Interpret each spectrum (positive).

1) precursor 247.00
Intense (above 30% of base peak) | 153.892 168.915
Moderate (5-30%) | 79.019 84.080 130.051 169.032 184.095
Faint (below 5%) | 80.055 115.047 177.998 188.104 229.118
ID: Reads as inorganic or metal-containing ion. A better scan would help confirm this. Confidence 0.78. It comes off at 1.3 min.

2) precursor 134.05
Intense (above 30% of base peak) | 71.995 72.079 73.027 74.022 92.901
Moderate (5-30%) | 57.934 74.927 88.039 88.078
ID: Reads as inorganic or metal-containing ion. A better scan would help confirm this. Confidence 0.78. It comes off at 1.3 min.

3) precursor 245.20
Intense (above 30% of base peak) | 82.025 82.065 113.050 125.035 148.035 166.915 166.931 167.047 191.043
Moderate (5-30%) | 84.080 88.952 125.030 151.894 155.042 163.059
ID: Reads as inorganic or metal-containing ion. A better scan would help confirm this. Confidence 0.78. It comes off at 1.3 min.

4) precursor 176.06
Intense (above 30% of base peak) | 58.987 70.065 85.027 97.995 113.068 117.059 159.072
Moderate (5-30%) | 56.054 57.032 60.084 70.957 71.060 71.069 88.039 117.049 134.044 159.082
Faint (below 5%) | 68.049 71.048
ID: Reads as inorganic or metal-containing ion. A better scan would help confirm this. Confidence 0.78. It comes off at 1.3 min.

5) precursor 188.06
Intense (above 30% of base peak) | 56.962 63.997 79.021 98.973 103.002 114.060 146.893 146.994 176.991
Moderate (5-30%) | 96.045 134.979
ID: Reads as inorganic or metal-containing ion. A better scan would help confirm this. Confidence 0.78. It comes off at 1.3 min.

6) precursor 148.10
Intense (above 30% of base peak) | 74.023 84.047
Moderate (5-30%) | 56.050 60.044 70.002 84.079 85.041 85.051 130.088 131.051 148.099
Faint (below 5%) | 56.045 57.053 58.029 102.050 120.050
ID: Reads as inorganic or metal-containing ion. A better scan would help confirm this. Confidence 0.78. It comes off at 1.3 min.

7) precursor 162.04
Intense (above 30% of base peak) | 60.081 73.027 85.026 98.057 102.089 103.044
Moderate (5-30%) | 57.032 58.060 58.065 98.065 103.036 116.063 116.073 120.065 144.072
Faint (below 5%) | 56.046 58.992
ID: Small ions: 58.065 C3H8N+. It comes off at 1.3 min.

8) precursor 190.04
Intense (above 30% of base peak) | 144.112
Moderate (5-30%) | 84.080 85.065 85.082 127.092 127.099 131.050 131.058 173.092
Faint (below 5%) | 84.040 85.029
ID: Reads as inorganic or metal-containing ion. A better scan would help confirm this. Confidence 0.78. It comes off at 1.3 min.

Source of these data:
Source: Mus musculus
Acquired on: ABI Sciex 5600 TripleTOF
Study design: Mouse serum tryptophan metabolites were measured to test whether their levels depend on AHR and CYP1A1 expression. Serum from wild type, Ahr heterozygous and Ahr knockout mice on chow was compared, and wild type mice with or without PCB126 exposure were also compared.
Genotype: wild type
Treatment: untreated control
Material: serum
This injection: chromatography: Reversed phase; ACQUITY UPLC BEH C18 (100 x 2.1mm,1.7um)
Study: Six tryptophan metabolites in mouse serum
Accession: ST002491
